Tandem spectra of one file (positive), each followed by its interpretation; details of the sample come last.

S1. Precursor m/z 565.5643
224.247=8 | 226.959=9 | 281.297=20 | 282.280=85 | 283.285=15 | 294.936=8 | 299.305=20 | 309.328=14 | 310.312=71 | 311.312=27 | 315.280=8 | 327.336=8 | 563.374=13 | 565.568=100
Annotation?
[M+H]+ of C36H72N2O2; probably N-[2-(hexadecanoylamino)ethyl]octadecanamide, CCCCCCCCCCCCCCCCCC(=O)NCCNC(=O)CCCCCCCCCCCCCCC or a near isomer. It comes off at 8.8 min.
Chance of each structure for C36H72N2O2 [M+H]+: N-[2-(hexadecanoylamino)ethyl]octadecanamide, CCCCCCCCCCCCCCCCCC(=O)NCCNC(=O)CCCCCCCCCCCCCCC (0.74); none of these (0.26)
Assigned peaks: m/z 281.297 C18H37N2+; m/z 282.280 C18H36NO+; m/z 299.305 C18H39N2O+; m/z 309.328 C20H41N2+; m/z 310.312 C20H40NO+; m/z 327.336 C20H43N2O+; m/z 565.568 precursor

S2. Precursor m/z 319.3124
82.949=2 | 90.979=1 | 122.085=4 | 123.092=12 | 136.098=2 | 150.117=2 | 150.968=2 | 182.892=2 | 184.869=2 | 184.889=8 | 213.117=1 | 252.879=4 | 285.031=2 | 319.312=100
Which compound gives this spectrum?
Best ion formula, uncertain: C21H39N2+. This scan alone may not settle the call. It comes off at 8.8 min.

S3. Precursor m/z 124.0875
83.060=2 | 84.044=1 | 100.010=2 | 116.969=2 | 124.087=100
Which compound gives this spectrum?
Best ion formula, uncertain: C6H10N3+. It comes off at 8.8 min.

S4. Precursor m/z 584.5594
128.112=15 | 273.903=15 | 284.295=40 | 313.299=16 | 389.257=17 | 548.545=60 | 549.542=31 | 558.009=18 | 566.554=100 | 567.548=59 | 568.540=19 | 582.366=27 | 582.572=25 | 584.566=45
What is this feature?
Best ion formula, uncertain: C36H74NO4+. It comes off at 8.9 min.

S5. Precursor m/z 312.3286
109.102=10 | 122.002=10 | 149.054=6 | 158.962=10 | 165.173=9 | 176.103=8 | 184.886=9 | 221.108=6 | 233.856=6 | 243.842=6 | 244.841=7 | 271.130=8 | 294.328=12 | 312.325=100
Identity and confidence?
Best ion formula, uncertain: C20H42NO+. This scan alone may not settle the call. It comes off at 8.9 min.

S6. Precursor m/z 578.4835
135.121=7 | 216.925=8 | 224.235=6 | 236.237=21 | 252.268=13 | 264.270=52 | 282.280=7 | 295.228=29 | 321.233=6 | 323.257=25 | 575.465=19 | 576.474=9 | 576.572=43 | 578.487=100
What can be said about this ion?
Best ion formula, uncertain: C34H66NaO5+. The selected precursor is its M+1 isotope peak. It comes off at 8.9 min.

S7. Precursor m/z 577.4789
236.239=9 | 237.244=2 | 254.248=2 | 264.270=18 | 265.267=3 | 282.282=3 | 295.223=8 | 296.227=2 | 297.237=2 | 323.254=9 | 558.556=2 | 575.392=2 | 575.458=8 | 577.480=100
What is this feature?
Best ion formula, uncertain: C34H66NaO5+. This scan alone may not settle the call. It comes off at 8.9 min.

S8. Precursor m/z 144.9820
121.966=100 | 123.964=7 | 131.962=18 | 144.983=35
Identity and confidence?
Reads as inorganic or metal-containing ion. It comes off at 8.9 min.

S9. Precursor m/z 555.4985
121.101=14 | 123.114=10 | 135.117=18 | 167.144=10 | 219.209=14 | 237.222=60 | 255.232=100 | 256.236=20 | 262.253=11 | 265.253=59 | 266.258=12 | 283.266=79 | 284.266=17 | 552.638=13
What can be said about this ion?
Tentatively 11-(11-hydroxyhexadecanoyloxy)octadecanoic acid, CCCCCCCC(CCCCCCCCCC(=O)O)OC(=O)CCCCCCCCCC(O)CCCCC or a related isomer (C34H66O5, [M+H]+). It comes off at 8.9 min.
Assigned peaks: m/z 121.101 C9H13+; m/z 135.117 C10H15+; m/z 167.144 C11H19O+; m/z 219.209 C16H27+; m/z 237.222 C16H29O+; m/z 255.232 C16H31O2+; m/z 265.253 C18H33O+; m/z 283.266 C18H35O2+

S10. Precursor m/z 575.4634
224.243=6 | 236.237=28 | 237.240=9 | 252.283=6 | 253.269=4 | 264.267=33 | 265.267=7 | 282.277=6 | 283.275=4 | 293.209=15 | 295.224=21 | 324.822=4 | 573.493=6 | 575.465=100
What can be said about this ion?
Best ion formula, uncertain: C36H63O5+. This scan alone may not settle the call. It comes off at 9.0 min.

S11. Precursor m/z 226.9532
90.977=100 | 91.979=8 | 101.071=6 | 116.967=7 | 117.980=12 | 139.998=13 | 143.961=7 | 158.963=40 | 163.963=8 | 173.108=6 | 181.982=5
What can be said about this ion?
Reads as inorganic or metal-containing ion. It comes off at 9.0 min.

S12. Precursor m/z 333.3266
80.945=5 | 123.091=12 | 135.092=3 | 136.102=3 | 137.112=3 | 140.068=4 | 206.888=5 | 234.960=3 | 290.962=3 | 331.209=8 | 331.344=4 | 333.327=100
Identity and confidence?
Best ion formula, uncertain: C22H41N2+. It comes off at 9.1 min.

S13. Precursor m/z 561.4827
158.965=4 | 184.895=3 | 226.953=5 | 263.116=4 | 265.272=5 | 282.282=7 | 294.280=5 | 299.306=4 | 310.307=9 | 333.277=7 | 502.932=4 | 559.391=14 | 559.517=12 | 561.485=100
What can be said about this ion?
Best ion formula, uncertain: C34H66NaO4+. Another ion of the same compound would help confirm this. It comes off at 9.1 min.

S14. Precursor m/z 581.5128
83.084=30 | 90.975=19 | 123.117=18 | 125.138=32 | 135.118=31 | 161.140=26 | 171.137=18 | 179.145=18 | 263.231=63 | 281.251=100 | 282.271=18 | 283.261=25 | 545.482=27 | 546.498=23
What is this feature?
Ion formula C36H69O5+; adduct and structure open. This scan alone may not settle the call. Much of the strong signal is not assigned to this ion. It comes off at 9.1 min.

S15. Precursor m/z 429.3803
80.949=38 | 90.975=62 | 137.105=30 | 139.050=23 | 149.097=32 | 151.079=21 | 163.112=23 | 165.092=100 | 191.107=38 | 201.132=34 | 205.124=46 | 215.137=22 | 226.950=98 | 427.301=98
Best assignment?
Not annotated. It comes off at 9.1 min.

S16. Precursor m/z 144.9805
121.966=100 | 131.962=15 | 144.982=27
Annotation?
Reads as inorganic or metal-containing ion. It comes off at 9.1 min.

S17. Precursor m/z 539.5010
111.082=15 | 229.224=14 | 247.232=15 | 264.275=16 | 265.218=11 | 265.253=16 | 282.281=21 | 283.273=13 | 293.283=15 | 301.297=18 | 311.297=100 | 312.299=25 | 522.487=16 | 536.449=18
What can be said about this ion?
Best ion formula, uncertain: C34H67O4+. This scan alone may not settle the call. Much of the strong signal is not assigned to this ion. It comes off at 9.1 min.

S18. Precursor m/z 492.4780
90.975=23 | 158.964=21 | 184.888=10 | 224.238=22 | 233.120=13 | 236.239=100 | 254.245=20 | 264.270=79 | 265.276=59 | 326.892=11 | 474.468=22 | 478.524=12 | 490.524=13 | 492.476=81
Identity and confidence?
Best ion formula, uncertain: C32H62NO2+. It comes off at 9.2 min.
Assigned peaks: m/z 224.238 C15H30N+; m/z 236.239 C16H30N+; m/z 254.245 C16H32NO+; m/z 264.270 C18H34N+; m/z 474.468 C32H60NO+ loss of H2O; m/z 492.476 precursor

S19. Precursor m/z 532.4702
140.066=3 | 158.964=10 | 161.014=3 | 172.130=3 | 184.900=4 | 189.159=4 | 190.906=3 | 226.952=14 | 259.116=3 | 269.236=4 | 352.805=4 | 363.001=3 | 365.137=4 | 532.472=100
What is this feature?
Ion formula C32H63NNaO3+; adduct and structure open. Another ion of the same compound would help confirm this. It comes off at 9.2 min.

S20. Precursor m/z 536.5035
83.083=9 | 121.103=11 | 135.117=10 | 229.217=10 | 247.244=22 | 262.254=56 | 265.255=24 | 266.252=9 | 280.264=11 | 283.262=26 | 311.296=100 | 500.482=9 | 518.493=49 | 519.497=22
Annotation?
Tentatively the lipid Cer 34:2;O2 (C34H65NO3, [M+H]+). It comes off at 9.3 min.
Assigned peaks: m/z 135.117 C10H15+; m/z 229.217 C14H29O2+; m/z 247.244 C18H31+; m/z 262.254 C18H32N+; m/z 265.255 C18H33O+; m/z 280.264 C18H34NO+; m/z 283.262 C18H35O2+; m/z 311.296 C20H39O2+; m/z 500.482 C34H62NO+ loss of 2 H2O; m/z 518.493 C34H64NO2+ loss of H2O

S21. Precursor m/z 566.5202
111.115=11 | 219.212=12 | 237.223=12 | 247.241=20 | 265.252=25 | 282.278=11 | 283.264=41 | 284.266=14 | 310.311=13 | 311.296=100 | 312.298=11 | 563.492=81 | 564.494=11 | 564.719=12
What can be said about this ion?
Best ion formula, uncertain: C36H69O4+. The selected precursor is its M+1 isotope peak. It comes off at 9.3 min.

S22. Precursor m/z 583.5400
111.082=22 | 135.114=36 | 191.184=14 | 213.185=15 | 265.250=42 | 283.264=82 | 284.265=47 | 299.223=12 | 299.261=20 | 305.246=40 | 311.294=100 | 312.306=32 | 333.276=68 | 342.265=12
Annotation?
Best ion formula, uncertain: C35H71N2O4+. Another ion of the same compound would help confirm this. It comes off at 9.3 min.
Assigned peaks: m/z 111.082 C7H11O+; m/z 135.114 C5H15N2O2+; m/z 213.185 C13H25O2+; m/z 265.250 C18H33O+; m/z 283.264 C18H35O2+; m/z 299.223 C17H31O4+; m/z 311.294 C20H39O2+; m/z 333.276 C17H37N2O4+; m/z 342.265 C19H36NO4+

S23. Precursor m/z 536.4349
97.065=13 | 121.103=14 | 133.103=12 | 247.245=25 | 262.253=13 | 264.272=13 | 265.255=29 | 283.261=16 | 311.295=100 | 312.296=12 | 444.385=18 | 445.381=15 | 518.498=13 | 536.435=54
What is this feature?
Low-mass fragments fit 121.103 C9H13+. Candidate ion formulas, none certain: C32H58NO5+, score 0.28. It comes off at 9.3 min.

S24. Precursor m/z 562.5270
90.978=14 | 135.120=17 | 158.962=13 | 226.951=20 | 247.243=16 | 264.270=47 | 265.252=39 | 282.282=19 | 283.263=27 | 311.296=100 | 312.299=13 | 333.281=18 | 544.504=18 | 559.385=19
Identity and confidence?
Tentatively the lipid Cer 36:3;O2 (C36H67NO3, [M+H]+). This scan alone may not settle the call. It comes off at 9.4 min.
Assigned peaks: m/z 247.243 C18H31+; m/z 264.270 C18H34N+; m/z 265.252 C18H33O+; m/z 282.282 C18H36NO+; m/z 283.263 C18H35O2+; m/z 311.296 C20H39O2+; m/z 333.281 C22H37O2+; m/z 544.504 C36H66NO2+ loss of H2O

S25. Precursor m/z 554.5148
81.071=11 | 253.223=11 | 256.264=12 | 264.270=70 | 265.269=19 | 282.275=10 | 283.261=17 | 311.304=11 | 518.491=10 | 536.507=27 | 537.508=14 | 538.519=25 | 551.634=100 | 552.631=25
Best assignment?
Ion formula C34H68NO4+; adduct and structure open. It comes off at 9.4 min.

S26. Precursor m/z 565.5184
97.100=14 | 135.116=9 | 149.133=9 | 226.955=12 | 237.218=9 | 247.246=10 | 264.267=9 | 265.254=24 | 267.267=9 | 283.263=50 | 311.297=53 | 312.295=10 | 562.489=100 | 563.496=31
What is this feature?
Ion formula C36H69O4+; adduct and structure open. Much of the strong signal is not assigned to this ion. It comes off at 9.4 min.

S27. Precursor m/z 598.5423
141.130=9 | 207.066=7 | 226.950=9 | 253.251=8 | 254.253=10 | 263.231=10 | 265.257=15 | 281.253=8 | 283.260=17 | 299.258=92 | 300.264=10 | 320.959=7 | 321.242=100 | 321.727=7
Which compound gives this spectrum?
Ion C36H72NO5+, likely [M+NH4]+ of C36H68O5; structure open. Likely class: Glycerolipids. It comes off at 9.4 min.
Assigned peaks: m/z 253.251 C17H33O+; m/z 283.260 C18H35O2+; m/z 299.258 C18H35O3+; m/z 321.242 C20H33O3+

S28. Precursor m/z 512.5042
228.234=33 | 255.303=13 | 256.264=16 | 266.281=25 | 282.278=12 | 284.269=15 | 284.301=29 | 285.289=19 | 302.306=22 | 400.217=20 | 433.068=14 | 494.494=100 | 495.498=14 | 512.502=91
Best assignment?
Ion C32H66NO3+, likely [M+H]+ of C32H65NO3; structure open. Likely class: Sphingolipids. It comes off at 9.4 min.
Assigned peaks: m/z 228.234 C14H30NO+; m/z 255.303 C18H39+; m/z 256.264 C16H34NO+; m/z 266.281 C18H36N+; m/z 282.278 C18H36NO+; m/z 302.306 C18H40NO2+; m/z 494.494 C32H64NO2+ loss of H2O; m/z 512.502 precursor

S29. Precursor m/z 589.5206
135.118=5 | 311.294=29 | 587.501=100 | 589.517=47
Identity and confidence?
Ion C36H70NaO4+, likely [M+Na]+ of C36H70O4; structure open. It comes off at 9.4 min.

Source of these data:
Sample origin: Homo sapiens
Acquired on: impact
Study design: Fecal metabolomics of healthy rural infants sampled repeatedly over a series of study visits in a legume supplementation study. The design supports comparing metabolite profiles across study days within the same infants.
Clinical group: healthy
Method: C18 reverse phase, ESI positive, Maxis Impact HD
Material: feces
Extract: ethanol-water (9:1)
Time: day 12
Dataset: Malawi Legume Study
Repository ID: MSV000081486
